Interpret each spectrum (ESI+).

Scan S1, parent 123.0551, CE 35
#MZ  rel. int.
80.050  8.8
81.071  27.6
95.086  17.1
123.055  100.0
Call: Best ion formula, uncertain: C6H7N2O+. The spectrum may be mixed. Observed at 13.3 min.

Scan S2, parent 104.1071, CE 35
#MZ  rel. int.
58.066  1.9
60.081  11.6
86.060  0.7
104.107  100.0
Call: Likely Choline, C[N+](C)(C)CCO or a close isomer (C5H14NO, [M]+). Class: Organonitrogen compounds. Confidence 0.84. Observed at 13.3 min.
Chance of each structure for C5H14NO [M]+: Choline, C[N+](C)(C)CCO, p=45%; none of these, p=55%
Peaks: 104.107: C5H14NO+ precursor; 60.081: C3H10N+; 58.066: C3H8N+

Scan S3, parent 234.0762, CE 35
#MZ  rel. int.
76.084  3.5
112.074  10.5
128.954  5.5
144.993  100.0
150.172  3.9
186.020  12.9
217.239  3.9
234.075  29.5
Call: Tentatively C[N+](C)(CCO)CCCS(=O)(=O)[O-] (C7H17NO4S, [M+Na]+). Class: Organic sulfonic acids and derivatives. Confidence 0.52. Observed at 13.4 min.
Chance of each structure for C7H17NO4S [M+Na]+: C[N+](C)(CCO)CCCS(=O)(=O)[O-], p=52%; none of these, p=48%
Peaks: 234.075: C7H17NNaO4S+ precursor; 144.993: C3H6NaO3S+; 112.074: C4H11NNaO+

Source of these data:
Organism: Mus musculus
Instrument: Thermo Q Exactive Orbitrap
Study design: Atlas of fetal mouse metabolism during mid-to-late gestation in normal and diabetic (Akita) pregnancy using 13C-glucose infusion. Fetal tissues were harvested at several embryonic days and infusion time points. This dataset covers placenta samples from wild type and Akita dams.
Sample: method: HILIC, polarity switching, 13C-glucose tracing; genotype: Akita (diabetic dam); material: placenta; chromatography: HILIC; SeQuant ZIC-HILIC (150 x 2.1mm,5um)
Study: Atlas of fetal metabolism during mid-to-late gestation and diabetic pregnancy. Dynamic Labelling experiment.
